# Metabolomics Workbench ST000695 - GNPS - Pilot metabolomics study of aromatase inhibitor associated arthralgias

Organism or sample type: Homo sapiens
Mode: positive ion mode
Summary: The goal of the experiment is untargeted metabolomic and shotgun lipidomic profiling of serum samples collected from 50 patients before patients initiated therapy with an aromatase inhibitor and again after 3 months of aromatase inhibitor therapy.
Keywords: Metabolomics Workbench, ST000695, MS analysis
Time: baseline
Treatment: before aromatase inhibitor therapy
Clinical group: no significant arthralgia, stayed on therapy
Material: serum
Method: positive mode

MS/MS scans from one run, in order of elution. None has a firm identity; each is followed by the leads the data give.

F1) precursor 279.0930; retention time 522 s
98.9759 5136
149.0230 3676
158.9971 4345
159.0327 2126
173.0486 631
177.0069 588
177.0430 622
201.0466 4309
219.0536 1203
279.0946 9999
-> Precursor loses C6H6 to 201.0466. Ion formula C18H16OP+; adduct and structure open. Much of the strong signal is not assigned to this ion.

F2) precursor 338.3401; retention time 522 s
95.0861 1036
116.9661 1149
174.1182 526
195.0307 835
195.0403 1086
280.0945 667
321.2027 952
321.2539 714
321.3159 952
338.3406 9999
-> Precursor loses NH3 to 321.3159. Best ion formula, uncertain: C22H44NO+. A better scan would help confirm this.

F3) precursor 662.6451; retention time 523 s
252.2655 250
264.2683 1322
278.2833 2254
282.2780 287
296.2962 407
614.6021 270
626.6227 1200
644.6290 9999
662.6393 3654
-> Ion formula C43H84NO3+; adduct and structure open.

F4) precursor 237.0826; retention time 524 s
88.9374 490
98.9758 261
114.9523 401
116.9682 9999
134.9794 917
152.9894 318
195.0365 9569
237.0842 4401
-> Probably not a sample metabolite as such: calcium adduct ion, CaC8H21O3S+. (p = 0.93)

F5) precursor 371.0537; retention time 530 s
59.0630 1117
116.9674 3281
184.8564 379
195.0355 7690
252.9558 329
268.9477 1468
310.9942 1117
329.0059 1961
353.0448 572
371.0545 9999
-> Likely metal adduct ion. A better scan would help confirm this. (p = 0.70)

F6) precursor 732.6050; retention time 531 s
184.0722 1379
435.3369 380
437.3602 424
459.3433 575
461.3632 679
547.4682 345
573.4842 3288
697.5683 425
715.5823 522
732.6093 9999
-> Precursor loses NH3 to 715.5823, H2O + NH3 to 697.5683.

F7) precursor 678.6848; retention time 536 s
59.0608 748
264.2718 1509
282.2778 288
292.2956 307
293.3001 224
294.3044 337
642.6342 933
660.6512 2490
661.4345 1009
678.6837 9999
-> Likely inorganic or metal-containing ion. A better scan would help confirm this. (p = 0.78)

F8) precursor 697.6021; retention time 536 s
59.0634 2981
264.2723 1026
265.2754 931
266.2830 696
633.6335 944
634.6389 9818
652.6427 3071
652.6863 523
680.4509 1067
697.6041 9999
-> Best ion formula, uncertain: C41H81N2O6+. This ion alone may not settle the call.

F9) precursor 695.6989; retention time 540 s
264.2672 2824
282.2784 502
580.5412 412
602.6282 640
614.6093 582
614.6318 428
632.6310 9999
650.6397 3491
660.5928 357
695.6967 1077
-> Best ion formula, uncertain: C44H91N2O3+. (p = 0.69)

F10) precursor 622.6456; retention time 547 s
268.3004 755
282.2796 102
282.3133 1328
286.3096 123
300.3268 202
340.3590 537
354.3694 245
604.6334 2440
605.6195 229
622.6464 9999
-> Ion formula C41H84NO2+; adduct and structure open. A better scan would help confirm this.

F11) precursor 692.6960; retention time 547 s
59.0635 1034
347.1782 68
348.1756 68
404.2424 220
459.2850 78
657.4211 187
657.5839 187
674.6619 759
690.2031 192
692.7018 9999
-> Best ion formula, uncertain: C44H90N3O2+. This ion alone may not settle the call.

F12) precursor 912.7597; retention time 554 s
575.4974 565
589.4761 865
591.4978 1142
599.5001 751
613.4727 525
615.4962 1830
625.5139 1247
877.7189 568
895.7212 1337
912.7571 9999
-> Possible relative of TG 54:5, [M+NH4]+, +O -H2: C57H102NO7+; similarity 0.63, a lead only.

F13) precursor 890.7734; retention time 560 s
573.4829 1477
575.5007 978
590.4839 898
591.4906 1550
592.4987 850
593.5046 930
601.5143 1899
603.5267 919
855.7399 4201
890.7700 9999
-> Precursor loses H2O + NH3 to 855.7399.

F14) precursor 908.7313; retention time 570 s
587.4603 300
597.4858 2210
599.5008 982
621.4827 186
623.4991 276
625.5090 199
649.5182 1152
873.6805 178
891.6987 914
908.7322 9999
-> C57H98NO7+; most likely C57H94O7 as [M+NH4]+. No structure assigned. Likely class: Glycerolipids. (p = 0.94)

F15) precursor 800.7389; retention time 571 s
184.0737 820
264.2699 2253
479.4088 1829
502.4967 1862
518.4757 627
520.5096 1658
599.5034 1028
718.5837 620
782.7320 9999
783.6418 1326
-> Precursor loses H2O to 782.7320. Best ion formula, uncertain: C52H98NO4+. A better scan would help confirm this.

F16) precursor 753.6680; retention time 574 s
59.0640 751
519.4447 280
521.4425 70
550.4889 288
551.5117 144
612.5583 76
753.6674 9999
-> Ion formula C45H89N2O6+; adduct and structure open. This ion alone may not settle the call.

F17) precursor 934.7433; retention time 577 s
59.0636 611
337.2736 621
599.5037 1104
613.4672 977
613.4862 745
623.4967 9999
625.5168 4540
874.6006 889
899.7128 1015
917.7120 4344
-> Precursor loses H2O + NH3 to 899.7128. Best ion formula, uncertain: C59H100NO7+.

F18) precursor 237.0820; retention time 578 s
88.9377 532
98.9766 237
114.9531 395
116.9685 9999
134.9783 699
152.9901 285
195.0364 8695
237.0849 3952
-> Probably not a sample metabolite as such: calcium adduct ion, CaC8H21O3S+. (p = 0.93)

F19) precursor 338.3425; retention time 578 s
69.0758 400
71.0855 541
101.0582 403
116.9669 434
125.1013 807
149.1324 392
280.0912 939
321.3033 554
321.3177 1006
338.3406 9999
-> Precursor loses NH3 to 321.3177. Ion formula C22H44NO+; adduct and structure open. A better scan would help confirm this.

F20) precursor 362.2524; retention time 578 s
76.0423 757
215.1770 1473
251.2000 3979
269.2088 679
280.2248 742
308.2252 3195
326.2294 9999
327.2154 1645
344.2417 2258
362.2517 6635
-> Best ion formula, uncertain: C18H36NO6+. A better scan would help confirm this.

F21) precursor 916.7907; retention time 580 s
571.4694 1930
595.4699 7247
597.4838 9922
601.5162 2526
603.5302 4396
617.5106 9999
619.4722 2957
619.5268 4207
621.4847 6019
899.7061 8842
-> Ion formula C57H106NO7+; adduct and structure open. A better scan would help confirm this.

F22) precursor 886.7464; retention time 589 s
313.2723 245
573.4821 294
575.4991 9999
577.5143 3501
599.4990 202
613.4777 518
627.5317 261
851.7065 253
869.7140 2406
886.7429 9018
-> Best ion formula, uncertain: C55H100NO7+. This ion alone may not settle the call.

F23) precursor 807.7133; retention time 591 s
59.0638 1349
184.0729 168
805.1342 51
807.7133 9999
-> Best ion formula, uncertain: C49H95N2O6+. This ion alone may not settle the call.

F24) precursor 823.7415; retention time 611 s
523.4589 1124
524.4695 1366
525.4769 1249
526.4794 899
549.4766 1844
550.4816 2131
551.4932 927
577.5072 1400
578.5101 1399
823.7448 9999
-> Best ion formula, uncertain: C50H99N2O6+. (p = 0.58)

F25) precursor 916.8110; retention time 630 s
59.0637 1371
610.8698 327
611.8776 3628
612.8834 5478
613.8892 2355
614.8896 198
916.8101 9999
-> Best ion formula, uncertain: C58H108NO6+. The selected precursor is its M+2 isotope peak.

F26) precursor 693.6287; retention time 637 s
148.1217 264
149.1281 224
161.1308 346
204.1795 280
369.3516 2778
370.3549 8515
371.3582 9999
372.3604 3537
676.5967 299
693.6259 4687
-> Formula candidates: C43H85N2O2S+, score 0.52.

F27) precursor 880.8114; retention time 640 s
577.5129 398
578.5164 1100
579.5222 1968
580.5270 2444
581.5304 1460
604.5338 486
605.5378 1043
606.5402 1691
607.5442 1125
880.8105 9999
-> Best ion formula, uncertain: C55H108NO6+. The selected precursor is its M+2 isotope peak. (p = 0.58)

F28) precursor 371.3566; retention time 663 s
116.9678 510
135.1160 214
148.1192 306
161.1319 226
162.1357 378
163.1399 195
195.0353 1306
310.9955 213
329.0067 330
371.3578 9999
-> Best ion formula, uncertain: C27H45+. The selected precursor is its M+2 isotope peak.

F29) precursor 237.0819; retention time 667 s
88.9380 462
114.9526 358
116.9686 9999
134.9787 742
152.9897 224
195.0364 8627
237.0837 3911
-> Probably not a sample metabolite as such: calcium adduct ion, CaC8H21O3S+. (p = 0.93)

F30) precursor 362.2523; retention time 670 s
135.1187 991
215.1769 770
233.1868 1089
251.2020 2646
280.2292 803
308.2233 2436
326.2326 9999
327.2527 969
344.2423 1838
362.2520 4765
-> Precursor loses H2O to 344.2423, 2 H2O to 326.2326, 3 H2O to 308.2233. Best ion formula, uncertain: C18H36NO6+. This spectrum alone may not be enough to confirm it. (p = 0.58).
Ranked candidates for C18H35NO6 [M+H]+: O=C(O)CNC(=O)CCCCCCCC(O)C(O)CCCCCCO (in silico) 10%; not listed 90%
